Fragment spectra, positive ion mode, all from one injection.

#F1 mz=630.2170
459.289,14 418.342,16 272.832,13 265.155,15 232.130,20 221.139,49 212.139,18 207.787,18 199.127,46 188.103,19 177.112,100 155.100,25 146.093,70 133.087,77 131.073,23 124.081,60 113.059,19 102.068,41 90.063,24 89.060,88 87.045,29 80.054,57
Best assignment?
Fragments with one fitting formula: 89.060 C4H9O2+, 87.045 C4H7O2+. Elutes at 259 s.

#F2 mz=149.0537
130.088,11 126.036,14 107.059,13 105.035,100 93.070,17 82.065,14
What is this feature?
No annotation. Elutes at 326 s.

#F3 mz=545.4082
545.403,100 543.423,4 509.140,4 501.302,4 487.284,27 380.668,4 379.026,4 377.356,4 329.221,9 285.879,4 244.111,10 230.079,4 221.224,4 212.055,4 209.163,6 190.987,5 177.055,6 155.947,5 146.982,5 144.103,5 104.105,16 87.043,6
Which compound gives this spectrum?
Fragments with one fitting formula: 144.103 C7H14NO2+, 87.043 C4H7O2+. Elutes at 420 s.

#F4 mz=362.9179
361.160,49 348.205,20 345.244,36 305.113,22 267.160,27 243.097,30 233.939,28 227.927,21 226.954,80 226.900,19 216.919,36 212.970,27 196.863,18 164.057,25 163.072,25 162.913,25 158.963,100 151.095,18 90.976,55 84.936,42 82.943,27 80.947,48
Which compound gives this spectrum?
Reads as inorganic or metal-containing ion. A better scan would help confirm this. Confidence 0.69. Elutes at 521 s.

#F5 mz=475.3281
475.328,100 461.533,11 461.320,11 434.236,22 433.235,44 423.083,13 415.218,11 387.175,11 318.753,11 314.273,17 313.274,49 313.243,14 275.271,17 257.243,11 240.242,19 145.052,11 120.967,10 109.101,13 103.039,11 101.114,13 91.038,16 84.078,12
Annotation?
Ion formula probably C25H47O8+. A better scan would help confirm this. Some main peaks are unassigned, so the spectrum may be mixed. Elutes at 359 s.

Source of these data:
Organism: Homo sapiens
Mass spectrometer: impact
Sample: material: feces; clinical group: healthy; extract: ethanol-water (9:1); method: C18 reverse phase, ESI positive, Maxis Impact HD; time: day 18
Data set: Malawi Legume Study
Tags: Stool, metabolomics
Accession: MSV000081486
